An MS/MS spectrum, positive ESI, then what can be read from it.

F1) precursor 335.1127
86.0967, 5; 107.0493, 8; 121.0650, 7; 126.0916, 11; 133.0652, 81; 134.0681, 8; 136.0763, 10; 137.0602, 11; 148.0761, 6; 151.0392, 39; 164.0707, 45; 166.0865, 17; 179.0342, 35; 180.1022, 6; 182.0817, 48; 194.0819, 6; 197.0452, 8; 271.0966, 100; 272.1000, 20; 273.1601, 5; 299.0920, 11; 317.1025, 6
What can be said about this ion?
Ion formula probably C17H19O7+. Estimated probability 0.63. tR 177 s.
Annotated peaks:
  m/z 317.1025 C17H17O6+ loss of H2O
  m/z 299.0920 C17H15O5+ loss of 2 H2O
  m/z 271.0966 C16H15O4+ loss of CH2O2 + H2O
  m/z 197.0452 C9H9O5+
  m/z 179.0342 C9H7O4+
  m/z 151.0392 C8H7O3+
  m/z 137.0602 C8H9O2+
  m/z 133.0652 C9H9O+
  m/z 121.0650 C8H9O+
  m/z 107.0493 C7H7O+

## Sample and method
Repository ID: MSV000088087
